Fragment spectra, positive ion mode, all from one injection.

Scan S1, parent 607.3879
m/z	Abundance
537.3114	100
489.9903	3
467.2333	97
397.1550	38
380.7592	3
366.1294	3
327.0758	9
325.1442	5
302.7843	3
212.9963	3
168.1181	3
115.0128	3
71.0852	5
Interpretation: C38H56O4P+; most likely C38H55O4P as [M+H]+. No structure assigned. Class: Organic phosphoric acids and derivatives. Retention time: 23.9 min.
Chance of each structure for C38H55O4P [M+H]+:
- CCC(C)(C)c1ccc(OP(=O)(Oc2ccccc2)Oc2ccc(C(C)(C)CC)cc2C(C)(C)CC)c(C(C)(C)CC)c1 (in silico), p=0.10
- CCC(C)(C)c1ccc(OP(=O)(Oc2ccc(C(C)(C)CC)cc2)Oc2ccc(C(C)(C)CC)cc2C(C)(C)CC)cc1 (in silico), p=0.06
- not listed, p=0.84
Assigned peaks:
- 71.0852: C5H11+
- 397.1550: C23H26O4P+
- 467.2333: C28H36O4P+ (loss of C10H20)
- 537.3114: C33H46O4P+ (loss of C5H10)

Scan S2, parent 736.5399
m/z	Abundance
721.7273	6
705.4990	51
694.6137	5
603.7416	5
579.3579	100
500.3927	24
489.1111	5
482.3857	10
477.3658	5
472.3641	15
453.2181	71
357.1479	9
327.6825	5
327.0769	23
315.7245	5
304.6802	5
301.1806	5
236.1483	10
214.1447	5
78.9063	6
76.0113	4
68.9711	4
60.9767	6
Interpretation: Best ion formula, uncertain: C46H75NO4P+. Another ion of the same compound would help confirm this. Retention time: 23.9 min.
Assigned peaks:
- 327.0769: C18H16O4P+
- 453.2181: C27H34O4P+
- 579.3579: C36H52O4P+ (loss of C10H23N)
- 705.4990: C45H70O4P+ (loss of CH5N)

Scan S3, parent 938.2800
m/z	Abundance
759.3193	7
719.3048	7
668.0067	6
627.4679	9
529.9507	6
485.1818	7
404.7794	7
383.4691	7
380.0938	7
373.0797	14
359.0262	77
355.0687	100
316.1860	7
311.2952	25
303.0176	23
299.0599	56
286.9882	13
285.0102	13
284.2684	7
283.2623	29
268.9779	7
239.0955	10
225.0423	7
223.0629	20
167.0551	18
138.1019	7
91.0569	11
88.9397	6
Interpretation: Likely siloxane background ion. Retention time: 24.1 min.

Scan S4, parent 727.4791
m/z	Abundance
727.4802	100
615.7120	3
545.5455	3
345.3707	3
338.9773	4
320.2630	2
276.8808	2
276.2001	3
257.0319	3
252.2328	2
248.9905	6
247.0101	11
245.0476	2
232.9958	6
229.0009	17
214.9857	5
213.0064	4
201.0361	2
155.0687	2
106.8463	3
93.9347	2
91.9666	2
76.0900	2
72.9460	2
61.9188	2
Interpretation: Best ion formula, uncertain: C45H69NaO4P+. Another ion of the same compound would help confirm this. Retention time: 24.3 min.

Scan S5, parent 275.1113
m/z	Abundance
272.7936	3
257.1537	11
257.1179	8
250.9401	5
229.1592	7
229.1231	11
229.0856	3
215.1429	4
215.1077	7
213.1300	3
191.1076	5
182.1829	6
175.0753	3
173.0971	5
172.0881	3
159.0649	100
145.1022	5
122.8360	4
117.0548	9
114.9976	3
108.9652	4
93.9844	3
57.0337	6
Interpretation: Best ion formula, uncertain: C12H19O7+. Retention time: 25.4 min.
Chance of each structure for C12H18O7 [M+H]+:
- 2,3-diacetyloxypropyl 4-oxopentanoate, CC(=O)CCC(=O)OCC(COC(C)=O)OC(C)=O, p=0.09
- CC(=O)CCC(=O)OC(COC(C)=O)COC(C)=O (in silico), p=0.08
- not listed, p=0.83
Assigned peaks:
- 57.0337: C3H5O+
- 117.0548: C5H9O3+ (loss of C7H10O4)
- 159.0649: C7H11O4+ (loss of C5H8O3)

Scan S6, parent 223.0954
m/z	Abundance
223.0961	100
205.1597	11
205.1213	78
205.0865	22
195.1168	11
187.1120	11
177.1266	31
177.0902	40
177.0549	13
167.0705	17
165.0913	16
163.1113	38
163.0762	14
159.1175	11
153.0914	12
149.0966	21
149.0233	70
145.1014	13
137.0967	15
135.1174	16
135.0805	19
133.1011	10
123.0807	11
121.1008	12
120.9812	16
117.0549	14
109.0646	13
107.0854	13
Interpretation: C12H15O4+; most likely C12H14O4 as [M+H]+. No structure assigned. Retention time: 25.5 min.
Chance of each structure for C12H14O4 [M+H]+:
- Diethyl phthalate, CCOC(=O)c1ccccc1C(=O)OCC, p=0.18
- Monobutyl phthalate, CCCCOC(=O)c1ccccc1C(=O)O, p=0.06
- not listed, p=0.76
Assigned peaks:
- 107.0854: C8H11+ (loss of C4H4O4)
- 109.0646: C7H9O+ (loss of C5H6O3)
- 117.0549: C5H9O3+ (loss of C7H6O)
- 121.1008: C9H13+ (loss of C3H2O4)
- 123.0807: C8H11O+ (loss of C4H4O3)
- 133.1011: C10H13+ (loss of C2H2O4)
- 135.0805: C9H11O+ (loss of C3H4O3)
- 135.1174: C10H15+ (loss of C2O4)
- 145.1014: C11H13+ (loss of CH2O4)
- 149.0233: C8H5O3+ (loss of C4H10O)
- 149.0966: C10H13O+ (loss of C2H2O3)
- 153.0914: C9H13O2+ (loss of C3H2O2)
- 165.0913: C10H13O2+ (loss of C2H2O2)
- 167.0705: C9H11O3+ (loss of C3H4O)
- 177.0549: C10H9O3+ (loss of C2H6O)
- 177.0902: C11H13O2+ (loss of CH2O2)
- 223.0961: C12H15O4+ precursor

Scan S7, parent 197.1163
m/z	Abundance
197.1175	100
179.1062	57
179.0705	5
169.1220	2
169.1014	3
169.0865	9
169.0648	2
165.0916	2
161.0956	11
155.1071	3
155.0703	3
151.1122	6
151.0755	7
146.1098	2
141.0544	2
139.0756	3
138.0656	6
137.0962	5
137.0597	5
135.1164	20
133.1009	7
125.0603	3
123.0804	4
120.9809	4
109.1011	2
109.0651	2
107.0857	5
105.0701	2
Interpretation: Likely Loliolide, CC1(C)CC(O)CC2(C)OC(=O)C=C12 (C11H16O3, [M+H]+). Class: Benzofurans. Retention time: 26.3 min.
Chance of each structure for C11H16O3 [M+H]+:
- Loliolide, CC1(C)CC(O)CC2(C)OC(=O)C=C12, p=0.72
- not listed, p=0.28
Assigned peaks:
- 107.0857: C8H11+ (loss of C3H6O3)
- 123.0804: C8H11O+ (loss of C3H6O2)
- 125.0603: C7H9O2+ (loss of C4H8O)
- 133.1009: C10H13+ (loss of CH2O2 + H2O)
- 135.1164: C10H15+ (loss of CH2O3)
- 137.0597: C8H9O2+ (loss of C3H8O)
- 137.0962: C9H13O+ (loss of C2H4O2)
- 139.0756: C8H11O2+ (loss of C3H6O)
- 151.0755: C9H11O2+ (loss of C2H6O)
- 151.1122: C10H15O+ (loss of CH2O2)
- 155.0703: C8H11O3+ (loss of C3H6)
- 155.1071: C9H15O2+ (loss of C2H2O)
- 161.0956: C11H13O+ (loss of 2 H2O)
- 169.1220: C10H17O2+ (loss of CO)
- 179.1062: C11H15O2+ (loss of H2O)
- 197.1175: C11H17O3+ precursor

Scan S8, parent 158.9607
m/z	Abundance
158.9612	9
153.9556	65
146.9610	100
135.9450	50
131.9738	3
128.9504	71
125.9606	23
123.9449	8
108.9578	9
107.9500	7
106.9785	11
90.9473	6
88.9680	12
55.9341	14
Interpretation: Likely inorganic or metal-containing ion. Retention time: 26.4 min.

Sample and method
Source given for the study: environmental samples
MS platform: LTQ Orbitrap Elite
Study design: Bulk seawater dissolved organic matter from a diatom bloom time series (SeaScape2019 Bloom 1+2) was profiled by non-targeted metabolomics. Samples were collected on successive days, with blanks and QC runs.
Extract: solid phase extraction, PPL 200 mg
Material: bulk seawater dissolved organic matter
Project: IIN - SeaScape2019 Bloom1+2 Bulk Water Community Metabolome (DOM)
